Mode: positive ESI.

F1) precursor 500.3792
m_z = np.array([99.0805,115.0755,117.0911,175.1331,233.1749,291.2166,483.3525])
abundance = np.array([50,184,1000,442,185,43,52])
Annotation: Likely PPG (8), CC(O)COC(C)COC(C)COC(C)COC(C)COC(C)COC(C)COC(C)CO (C24H50O9, [M+NH4]+). tR 8.0 min.
Possible structures for C24H50O9 [M+NH4]+ (probability): PPG (8), CC(O)COC(C)COC(C)COC(C)COC(C)COC(C)COC(C)COC(C)CO, p=0.77 | OCCCOCCCOCCCOCCCOCCCOCCCOCCCOCCCO, p=0.05 | CC(O)COC(C)COC(C)COC(C)COCC(C)OCC(C)OCC(C)OCC(C)O, p=0.04 | something else, p=0.14
Annotated peaks: m/z 99.0805 C6H11O+ | m/z 115.0755 C6H11O2+ | m/z 117.0911 C6H13O2+ | m/z 175.1331 C9H19O3+ | m/z 233.1749 C12H25O4+ | m/z 483.3525 C24H51O9+ (loss of NH3)

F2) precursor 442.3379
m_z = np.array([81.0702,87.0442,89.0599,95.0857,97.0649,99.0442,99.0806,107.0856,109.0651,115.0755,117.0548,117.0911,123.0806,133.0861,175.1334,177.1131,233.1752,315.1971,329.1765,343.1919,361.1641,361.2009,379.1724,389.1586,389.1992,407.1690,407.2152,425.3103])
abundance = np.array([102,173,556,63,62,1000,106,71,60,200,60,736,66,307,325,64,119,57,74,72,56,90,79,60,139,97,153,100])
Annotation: [M+NH4]+ of C21H44O8; a weak lead is PPG (7), CC(O)COC(C)COC(C)COC(C)COC(C)COC(C)COC(C)CO or something close to it. tR 7.3 min.
Annotated peaks: m/z 81.0702 C6H9+ | m/z 87.0442 C4H7O2+ | m/z 89.0599 C4H9O2+ | m/z 95.0857 C7H11+ | m/z 97.0649 C6H9O+ | m/z 99.0442 C5H7O2+ | m/z 99.0806 C6H11O+ | m/z 107.0856 C8H11+ | m/z 109.0651 C7H9O+ | m/z 115.0755 C6H11O2+ | m/z 117.0548 C5H9O3+ | m/z 117.0911 C6H13O2+ | m/z 123.0806 C8H11O+ | m/z 133.0861 C6H13O3+ | m/z 175.1334 C9H19O3+ | m/z 177.1131 C8H17O4+ | m/z 233.1752 C12H25O4+ | m/z 425.3103 C21H45O8+ (loss of NH3)

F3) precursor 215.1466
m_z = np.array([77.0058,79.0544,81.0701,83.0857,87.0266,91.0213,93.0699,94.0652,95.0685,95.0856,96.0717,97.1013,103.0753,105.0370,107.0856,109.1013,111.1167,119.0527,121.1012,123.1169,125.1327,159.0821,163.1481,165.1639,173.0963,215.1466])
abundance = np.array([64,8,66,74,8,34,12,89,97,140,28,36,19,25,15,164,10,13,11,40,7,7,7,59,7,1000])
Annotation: Best ion formula, uncertain: C12H23OS+. tR 8.4 min.
Annotated peaks: m/z 77.0058 C2H5OS+ | m/z 79.0544 C6H7+ | m/z 81.0701 C6H9+ | m/z 83.0857 C6H11+ | m/z 87.0266 C4H7S+ | m/z 91.0213 C3H7OS+ | m/z 93.0699 C7H9+ | m/z 95.0856 C7H11+ | m/z 97.1013 C7H13+ | m/z 105.0370 C4H9OS+ | m/z 107.0856 C8H11+ | m/z 109.1013 C8H13+ | m/z 111.1167 C8H15+ | m/z 119.0527 C5H11OS+ (loss of C7H12) | m/z 121.1012 C9H13+ (loss of C3H10OS) | m/z 123.1169 C9H15+ (loss of C3H8OS) | m/z 125.1327 C9H17+ (loss of C3H6OS) | m/z 163.1481 C12H19+ (loss of H4OS) | m/z 165.1639 C12H21+ (loss of H2OS) | m/z 215.1466 C12H23OS+ (precursor)

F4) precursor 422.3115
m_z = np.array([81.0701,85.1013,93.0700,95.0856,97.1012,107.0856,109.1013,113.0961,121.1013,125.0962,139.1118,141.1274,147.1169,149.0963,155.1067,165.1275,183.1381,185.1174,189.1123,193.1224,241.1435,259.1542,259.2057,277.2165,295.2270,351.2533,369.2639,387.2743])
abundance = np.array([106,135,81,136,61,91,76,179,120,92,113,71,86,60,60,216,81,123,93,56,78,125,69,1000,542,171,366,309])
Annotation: Tentatively the lipid MG 18:1;O3 (C21H40O7, [M+NH4]+). tR 7.7 min.
Annotated peaks: m/z 81.0701 C6H9+ | m/z 85.1013 C6H13+ | m/z 93.0700 C7H9+ | m/z 95.0856 C7H11+ | m/z 97.1012 C7H13+ | m/z 107.0856 C8H11+ | m/z 109.1013 C8H13+ | m/z 113.0961 C7H13O+ | m/z 121.1013 C9H13+ | m/z 125.0962 C8H13O+ | m/z 139.1118 C9H15O+ | m/z 141.1274 C9H17O+ | m/z 147.1169 C11H15+ | m/z 149.0963 C10H13O+ | m/z 155.1067 C9H15O2+ | m/z 165.1275 C11H17O+ | m/z 183.1381 C11H19O2+ | m/z 185.1174 C10H17O3+ | m/z 189.1123 C9H17O4+ | m/z 193.1224 C12H17O2+ | m/z 259.2057 C18H27O+ | m/z 277.2165 C18H29O2+ | m/z 295.2270 C18H31O3+ | m/z 351.2533 C21H35O4+ (loss of H9NO3) | m/z 369.2639 C21H37O5+ (loss of 2 H2O + NH3) | m/z 387.2743 C21H39O6+ (loss of H2O + NH3)

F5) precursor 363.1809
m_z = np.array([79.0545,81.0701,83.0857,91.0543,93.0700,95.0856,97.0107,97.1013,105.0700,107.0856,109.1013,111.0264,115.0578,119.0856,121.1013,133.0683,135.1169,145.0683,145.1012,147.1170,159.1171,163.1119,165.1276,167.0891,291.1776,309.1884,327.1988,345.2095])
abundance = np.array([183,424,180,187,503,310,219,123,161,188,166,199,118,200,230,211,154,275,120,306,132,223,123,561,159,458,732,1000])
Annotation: Best ion formula, uncertain: C20H27O6+. tR 7.1 min.
Annotated peaks: m/z 79.0545 C6H7+ | m/z 81.0701 C6H9+ | m/z 83.0857 C6H11+ | m/z 91.0543 C7H7+ | m/z 93.0700 C7H9+ | m/z 95.0856 C7H11+ | m/z 97.1013 C7H13+ | m/z 105.0700 C8H9+ | m/z 107.0856 C8H11+ | m/z 109.1013 C8H13+ | m/z 119.0856 C9H11+ | m/z 121.1013 C9H13+ | m/z 135.1169 C10H15+ | m/z 145.1012 C11H13+ | m/z 147.1170 C11H15+ | m/z 159.1171 C12H15+ | m/z 163.1119 C11H15O+ | m/z 165.1276 C11H17O+

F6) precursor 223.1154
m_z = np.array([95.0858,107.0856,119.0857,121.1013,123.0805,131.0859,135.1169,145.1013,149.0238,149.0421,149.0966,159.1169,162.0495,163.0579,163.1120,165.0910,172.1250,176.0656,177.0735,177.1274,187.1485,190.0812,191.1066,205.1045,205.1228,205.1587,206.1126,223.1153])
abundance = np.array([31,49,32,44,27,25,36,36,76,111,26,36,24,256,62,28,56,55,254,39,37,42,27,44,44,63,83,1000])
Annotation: Ion C13H19OS+, likely [M+H]+ of C13H18OS; structure open. tR 8.1 min.
Annotated peaks: m/z 95.0858 C7H11+ | m/z 107.0856 C8H11+ | m/z 119.0857 C9H11+ | m/z 121.1013 C9H13+ | m/z 123.0805 C8H11O+ | m/z 131.0859 C10H11+ (loss of C3H8OS) | m/z 135.1169 C10H15+ (loss of C3H4OS) | m/z 145.1013 C11H13+ (loss of C2H6OS) | m/z 149.0421 C9H9S+ (loss of C4H10O) | m/z 149.0966 C10H13O+ (loss of C3H6S) | m/z 159.1169 C12H15+ (loss of CH4OS) | m/z 163.0579 C10H11S+ (loss of C3H8O) | m/z 163.1120 C11H15O+ (loss of C2H4S) | m/z 172.1250 C13H16+• | m/z 176.0656 C11H12S+• | m/z 177.0735 C11H13S+ (loss of C2H6O) | m/z 177.1274 C12H17O+ (loss of CH2S) | m/z 190.0812 C12H14S+• | m/z 205.1045 C13H17S+ (loss of H2O) | m/z 206.1126 C13H18S+• | m/z 223.1153 C13H19OS+ (precursor)

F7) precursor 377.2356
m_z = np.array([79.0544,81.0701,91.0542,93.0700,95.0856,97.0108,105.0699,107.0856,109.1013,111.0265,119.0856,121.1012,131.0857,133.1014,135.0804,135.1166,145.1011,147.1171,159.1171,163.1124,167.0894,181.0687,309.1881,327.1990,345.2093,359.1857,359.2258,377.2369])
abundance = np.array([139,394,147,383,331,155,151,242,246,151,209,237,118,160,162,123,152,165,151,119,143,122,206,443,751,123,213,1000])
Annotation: Losses from the precursor: H2O to 359.2258, CH4O to 345.2093. Formula candidates: C19H37O5S+ (score 0.64, explains 100%). Top candidate: [M+H]+ of C19H36O5S. If C19H37O5S+: peaks explained: 359.2258 C19H35O4S+, 345.2093 C18H33O4S+, 327.1990 C18H31O3S+, 309.1881 C18H29O2S+, 181.0687 C10H13OS+, 167.0894 C10H15S+, 163.1124 C11H15O+, 159.1171 C12H15+, 147.1171 C11H15+, 145.1011 C11H13+, 135.1166 C10H15+, 135.0804 C9H11O+, 133.1014 C10H13+, 131.0857 C10H11+, 121.1012 C9H13+, 119.0856 C9H11+, 111.0265 C6H7S+, 109.1013 C8H13+, 107.0856 C8H11+, 105.0699 C8H9+, 97.0108 C5H5S+, 95.0856 C7H11+, 93.0700 C7H9+, 91.0542 C7H7+, 81.0701 C6H9+, 79.0544 C6H7+. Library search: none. tR 8.4 min.

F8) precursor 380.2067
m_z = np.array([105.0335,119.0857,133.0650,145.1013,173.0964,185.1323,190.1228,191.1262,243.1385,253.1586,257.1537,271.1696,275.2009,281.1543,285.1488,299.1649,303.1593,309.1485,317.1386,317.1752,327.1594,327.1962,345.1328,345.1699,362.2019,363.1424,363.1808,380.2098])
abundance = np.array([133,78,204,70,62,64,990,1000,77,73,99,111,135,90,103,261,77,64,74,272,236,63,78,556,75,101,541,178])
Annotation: Composition C20H30NO6+; not identified further. tR 7.2 min.
Annotated peaks: m/z 105.0335 C7H5O+ | m/z 119.0857 C9H11+ | m/z 133.0650 C9H9O+ | m/z 145.1013 C11H13+ | m/z 173.0964 C12H13O+ | m/z 185.1323 C14H17+ | m/z 190.1228 C12H16NO+ | m/z 243.1385 C16H19O2+ | m/z 253.1586 C18H21O+ | m/z 257.1537 C17H21O2+ | m/z 271.1696 C18H23O2+ | m/z 275.2009 C18H27O2+ | m/z 281.1543 C19H21O2+ (loss of CH9NO4) | m/z 285.1488 C18H21O3+ (loss of C2H9NO3) | m/z 299.1649 C19H23O3+ (loss of CH7NO3) | m/z 303.1593 C18H23O4+ (loss of C2H7NO2) | m/z 309.1485 C20H21O3+ (loss of H9NO3) | m/z 317.1386 C18H21O5+ (loss of C2H9NO) | m/z 317.1752 C19H25O4+ (loss of CH5NO2) | m/z 327.1594 C20H23O4+ (loss of 2 H2O + NH3) | m/z 345.1699 C20H25O5+ (loss of H2O + NH3) | m/z 363.1808 C20H27O6+ (loss of NH3) | m/z 380.2098 C20H30NO6+ (precursor)

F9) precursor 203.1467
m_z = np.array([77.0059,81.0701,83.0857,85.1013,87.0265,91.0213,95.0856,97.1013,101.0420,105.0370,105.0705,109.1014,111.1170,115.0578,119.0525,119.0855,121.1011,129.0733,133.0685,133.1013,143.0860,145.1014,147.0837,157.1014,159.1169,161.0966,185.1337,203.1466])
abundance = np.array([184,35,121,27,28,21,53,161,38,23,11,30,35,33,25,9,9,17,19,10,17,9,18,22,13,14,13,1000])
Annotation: Ion C11H23OS+, likely [M+H]+ of C11H22OS; structure open. tR 8.5 min.
Annotated peaks: m/z 77.0059 C2H5OS+ | m/z 81.0701 C6H9+ | m/z 83.0857 C6H11+ | m/z 85.1013 C6H13+ | m/z 87.0265 C4H7S+ | m/z 91.0213 C3H7OS+ | m/z 95.0856 C7H11+ | m/z 97.1013 C7H13+ | m/z 101.0420 C5H9S+ | m/z 105.0370 C4H9OS+ (loss of C7H14) | m/z 109.1014 C8H13+ (loss of C3H10OS) | m/z 111.1170 C8H15+ (loss of C3H8OS) | m/z 115.0578 C6H11S+ (loss of C5H12O) | m/z 119.0525 C5H11OS+ (loss of C6H12) | m/z 121.1011 C9H13+ (loss of C2H10OS) | m/z 129.0733 C7H13S+ (loss of C4H10O) | m/z 133.0685 C6H13OS+ (loss of C5H10) | m/z 147.0837 C7H15OS+ (loss of C4H8) | m/z 203.1466 C11H23OS+ (precursor)

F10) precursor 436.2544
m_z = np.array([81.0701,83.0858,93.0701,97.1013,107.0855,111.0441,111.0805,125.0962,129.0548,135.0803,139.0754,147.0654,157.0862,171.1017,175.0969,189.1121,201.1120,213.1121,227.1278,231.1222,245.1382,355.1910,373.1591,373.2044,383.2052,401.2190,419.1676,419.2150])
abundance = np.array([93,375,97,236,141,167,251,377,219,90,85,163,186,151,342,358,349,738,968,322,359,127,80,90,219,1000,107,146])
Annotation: Composition C20H38NO9+; not identified further. tR 7.6 min.
Annotated peaks: m/z 81.0701 C6H9+ | m/z 83.0858 C6H11+ | m/z 93.0701 C7H9+ | m/z 97.1013 C7H13+ | m/z 107.0855 C8H11+ | m/z 111.0441 C6H7O2+ | m/z 111.0805 C7H11O+ | m/z 125.0962 C8H13O+ | m/z 129.0548 C6H9O3+ | m/z 135.0803 C9H11O+ | m/z 139.0754 C8H11O2+ | m/z 147.0654 C6H11O4+ | m/z 157.0862 C8H13O3+ | m/z 171.1017 C9H15O3+ | m/z 175.0969 C8H15O4+ | m/z 189.1121 C9H17O4+ | m/z 201.1120 C10H17O4+ | m/z 213.1121 C11H17O4+ | m/z 227.1278 C12H19O4+ | m/z 231.1222 C11H19O5+ | m/z 245.1382 C12H21O5+

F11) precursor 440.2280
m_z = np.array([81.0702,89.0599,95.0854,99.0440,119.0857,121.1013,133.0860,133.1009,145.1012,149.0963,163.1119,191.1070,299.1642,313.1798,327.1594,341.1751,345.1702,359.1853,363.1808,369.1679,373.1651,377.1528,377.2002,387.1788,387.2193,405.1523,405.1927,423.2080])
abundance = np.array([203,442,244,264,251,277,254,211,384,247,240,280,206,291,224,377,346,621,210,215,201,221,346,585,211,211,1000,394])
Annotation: Ion C22H34NO8+, likely [M+NH4]+ of C22H30O8; structure open. tR 7.2 min.
Annotated peaks: m/z 81.0702 C6H9+ | m/z 89.0599 C4H9O2+ | m/z 95.0854 C7H11+ | m/z 99.0440 C5H7O2+ | m/z 119.0857 C9H11+ | m/z 121.1013 C9H13+ | m/z 133.0860 C6H13O3+ | m/z 133.1009 C10H13+ | m/z 145.1012 C11H13+ | m/z 149.0963 C10H13O+ | m/z 163.1119 C11H15O+ | m/z 191.1070 C12H15O2+ | m/z 299.1642 C19H23O3+ | m/z 313.1798 C20H25O3+ | m/z 327.1594 C20H23O4+ | m/z 341.1751 C21H25O4+ (loss of CH9NO4) | m/z 345.1702 C20H25O5+ (loss of C2H9NO3) | m/z 359.1853 C21H27O5+ (loss of CH7NO3) | m/z 363.1808 C20H27O6+ (loss of C2H7NO2) | m/z 373.1651 C21H25O6+ (loss of CH9NO2)

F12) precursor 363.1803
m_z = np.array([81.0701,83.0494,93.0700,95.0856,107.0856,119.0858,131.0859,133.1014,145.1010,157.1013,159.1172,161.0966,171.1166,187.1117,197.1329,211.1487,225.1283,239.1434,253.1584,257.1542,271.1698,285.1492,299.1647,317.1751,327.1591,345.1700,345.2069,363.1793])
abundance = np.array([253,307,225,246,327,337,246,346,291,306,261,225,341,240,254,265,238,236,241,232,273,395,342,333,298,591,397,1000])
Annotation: Ion C20H27O6+, likely [M+H]+ of C20H26O6; structure open. tR 8.0 min.
Annotated peaks: m/z 81.0701 C6H9+ | m/z 83.0494 C5H7O+ | m/z 93.0700 C7H9+ | m/z 95.0856 C7H11+ | m/z 107.0856 C8H11+ | m/z 119.0858 C9H11+ | m/z 131.0859 C10H11+ | m/z 133.1014 C10H13+ | m/z 145.1010 C11H13+ | m/z 157.1013 C12H13+ | m/z 159.1172 C12H15+ | m/z 161.0966 C11H13O+ | m/z 171.1166 C13H15+ | m/z 187.1117 C13H15O+ | m/z 197.1329 C15H17+ | m/z 211.1487 C16H19+ | m/z 225.1283 C16H17O+ | m/z 239.1434 C17H19O+ | m/z 253.1584 C18H21O+ | m/z 257.1542 C17H21O2+ | m/z 271.1698 C18H23O2+ (loss of C2H4O4) | m/z 285.1492 C18H21O3+ (loss of C2H6O3) | m/z 299.1647 C19H23O3+ (loss of CH2O2 + H2O) | m/z 317.1751 C19H25O4+ (loss of CH2O2) | m/z 327.1591 C20H23O4+ (loss of 2 H2O) | m/z 345.1700 C20H25O5+ (loss of H2O) | m/z 363.1793 C20H27O6+ (precursor)

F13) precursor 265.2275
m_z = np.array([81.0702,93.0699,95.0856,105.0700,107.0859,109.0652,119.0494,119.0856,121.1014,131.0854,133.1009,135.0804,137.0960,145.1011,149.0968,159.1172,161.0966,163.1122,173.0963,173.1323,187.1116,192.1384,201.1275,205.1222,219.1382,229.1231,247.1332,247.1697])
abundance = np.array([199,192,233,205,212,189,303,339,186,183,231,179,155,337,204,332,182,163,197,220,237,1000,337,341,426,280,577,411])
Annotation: Best ion formula, uncertain: C16H29N2O+. This spectrum alone may not be enough to confirm it. tR 8.0 min.
Annotated peaks: m/z 81.0702 C6H9+ | m/z 93.0699 C7H9+ | m/z 95.0856 C7H11+ | m/z 105.0700 C8H9+ | m/z 107.0859 C8H11+ | m/z 109.0652 C7H9O+ | m/z 119.0494 C8H7O+ | m/z 119.0856 C9H11+ | m/z 121.1014 C9H13+ | m/z 131.0854 C10H11+ | m/z 133.1009 C10H13+ | m/z 135.0804 C9H11O+ | m/z 137.0960 C9H13O+ | m/z 145.1011 C11H13+ | m/z 149.0968 C10H13O+ | m/z 163.1122 C11H15O+ | m/z 173.1323 C13H17+ (loss of C3H12N2O) | m/z 192.1384 C12H18NO+ (loss of C4H11N)

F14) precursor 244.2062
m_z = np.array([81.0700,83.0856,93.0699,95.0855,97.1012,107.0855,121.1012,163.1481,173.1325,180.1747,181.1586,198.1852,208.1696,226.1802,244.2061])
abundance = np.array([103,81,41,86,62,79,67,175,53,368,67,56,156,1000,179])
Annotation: Best ion formula, uncertain: C17H26N+. This scan alone may not settle the call. Some main peaks are unassigned, so the spectrum may be mixed. tR 7.4 min.

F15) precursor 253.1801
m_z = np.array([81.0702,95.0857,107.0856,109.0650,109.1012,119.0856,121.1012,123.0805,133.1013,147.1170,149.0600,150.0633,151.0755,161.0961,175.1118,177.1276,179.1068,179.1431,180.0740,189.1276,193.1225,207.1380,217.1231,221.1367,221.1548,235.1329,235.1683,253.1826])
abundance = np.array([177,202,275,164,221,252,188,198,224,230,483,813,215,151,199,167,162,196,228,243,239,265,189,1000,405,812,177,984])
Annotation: Losses from the precursor: CH4O to 221.1548, C2H6O to 207.1380. By mass alone: 151.0755 C9H11O2+, 147.1170 C11H15+, 133.1013 C10H13+, 123.0805 C8H11O+, 121.1012 C9H13+, 119.0856 C9H11+, 109.1012 C8H13+, 109.0650 C7H9O+, 107.0856 C8H11+, 95.0857 C7H11+, 81.0702 C6H9+. No confident formula. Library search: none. tR 7.3 min.

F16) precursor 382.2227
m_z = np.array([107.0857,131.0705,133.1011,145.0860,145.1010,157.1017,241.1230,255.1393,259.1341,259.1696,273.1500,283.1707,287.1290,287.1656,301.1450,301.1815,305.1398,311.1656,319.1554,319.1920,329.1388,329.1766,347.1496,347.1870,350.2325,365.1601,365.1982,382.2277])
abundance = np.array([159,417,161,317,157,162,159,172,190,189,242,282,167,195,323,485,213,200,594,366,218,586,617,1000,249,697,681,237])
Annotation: Ion C20H32NO6+, likely [M+NH4]+ of C20H28O6; structure open. tR 7.1 min.

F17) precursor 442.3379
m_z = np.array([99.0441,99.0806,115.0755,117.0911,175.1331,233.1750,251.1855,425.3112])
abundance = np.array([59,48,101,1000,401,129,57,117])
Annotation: Likely PPG (7), CC(O)COC(C)COC(C)COC(C)COC(C)COC(C)COC(C)CO (C21H44O8, [M+NH4]+). tR 7.1 min.
Possible structures for C21H44O8 [M+NH4]+ (probability): PPG (7), CC(O)COC(C)COC(C)COC(C)COC(C)COC(C)COC(C)CO, p=0.75 | CC(O)COCC(C)OCC(C)OCC(C)OCC(C)OCC(C)OCC(C)O, p=0.04 | something else, p=0.21
Annotated peaks: m/z 99.0441 C5H7O2+ | m/z 99.0806 C6H11O+ | m/z 115.0755 C6H11O2+ | m/z 117.0911 C6H13O2+ | m/z 175.1331 C9H19O3+ | m/z 233.1750 C12H25O4+ | m/z 251.1855 C12H27O5+ | m/z 425.3112 C21H45O8+ (loss of NH3)

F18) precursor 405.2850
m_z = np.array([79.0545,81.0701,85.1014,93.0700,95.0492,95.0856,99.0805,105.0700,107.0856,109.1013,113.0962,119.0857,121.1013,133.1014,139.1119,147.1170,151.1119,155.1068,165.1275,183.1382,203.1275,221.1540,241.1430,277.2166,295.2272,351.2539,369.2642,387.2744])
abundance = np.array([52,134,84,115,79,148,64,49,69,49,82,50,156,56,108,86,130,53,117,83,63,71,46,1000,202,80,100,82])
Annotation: Tentatively the lipid MG 18:1;O3 (C21H40O7, [M+H]+). tR 7.6 min.
Annotated peaks: m/z 79.0545 C6H7+ | m/z 81.0701 C6H9+ | m/z 85.1014 C6H13+ | m/z 93.0700 C7H9+ | m/z 95.0492 C6H7O+ | m/z 95.0856 C7H11+ | m/z 99.0805 C6H11O+ | m/z 105.0700 C8H9+ | m/z 107.0856 C8H11+ | m/z 109.1013 C8H13+ | m/z 113.0962 C7H13O+ | m/z 119.0857 C9H11+ | m/z 121.1013 C9H13+ | m/z 133.1014 C10H13+ | m/z 139.1119 C9H15O+ | m/z 147.1170 C11H15+ | m/z 151.1119 C10H15O+ | m/z 155.1068 C9H15O2+ | m/z 165.1275 C11H17O+ | m/z 183.1382 C11H19O2+ | m/z 203.1275 C10H19O4+ | m/z 221.1540 C14H21O2+ | m/z 277.2166 C18H29O2+ | m/z 295.2272 C18H31O3+ | m/z 351.2539 C21H35O4+ (loss of 3 H2O) | m/z 369.2642 C21H37O5+ (loss of 2 H2O) | m/z 387.2744 C21H39O6+ (loss of H2O)

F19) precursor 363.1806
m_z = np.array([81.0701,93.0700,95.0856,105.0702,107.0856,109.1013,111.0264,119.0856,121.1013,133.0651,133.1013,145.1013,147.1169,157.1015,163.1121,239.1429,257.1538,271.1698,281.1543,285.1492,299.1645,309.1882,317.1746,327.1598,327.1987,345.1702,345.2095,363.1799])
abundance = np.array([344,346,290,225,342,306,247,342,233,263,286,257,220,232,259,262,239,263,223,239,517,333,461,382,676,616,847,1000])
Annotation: Ion C20H27O6+, likely [M+H]+ of C20H26O6; structure open. tR 7.2 min.
Annotated peaks: m/z 81.0701 C6H9+ | m/z 93.0700 C7H9+ | m/z 95.0856 C7H11+ | m/z 105.0702 C8H9+ | m/z 107.0856 C8H11+ | m/z 109.1013 C8H13+ | m/z 119.0856 C9H11+ | m/z 121.1013 C9H13+ | m/z 133.0651 C9H9O+ | m/z 133.1013 C10H13+ | m/z 145.1013 C11H13+ | m/z 147.1169 C11H15+ | m/z 157.1015 C12H13+ | m/z 163.1121 C11H15O+ | m/z 239.1429 C17H19O+ | m/z 257.1538 C17H21O2+ | m/z 271.1698 C18H23O2+ (loss of C2H4O4) | m/z 281.1543 C19H21O2+ (loss of CH6O4) | m/z 285.1492 C18H21O3+ (loss of C2H6O3) | m/z 299.1645 C19H23O3+ (loss of CH2O2 + H2O) | m/z 317.1746 C19H25O4+ (loss of CH2O2) | m/z 327.1598 C20H23O4+ (loss of 2 H2O) | m/z 345.1702 C20H25O5+ (loss of H2O) | m/z 363.1799 C20H27O6+ (precursor)

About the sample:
Source given for the study: environmental samples
MS platform: Q Exactive
Study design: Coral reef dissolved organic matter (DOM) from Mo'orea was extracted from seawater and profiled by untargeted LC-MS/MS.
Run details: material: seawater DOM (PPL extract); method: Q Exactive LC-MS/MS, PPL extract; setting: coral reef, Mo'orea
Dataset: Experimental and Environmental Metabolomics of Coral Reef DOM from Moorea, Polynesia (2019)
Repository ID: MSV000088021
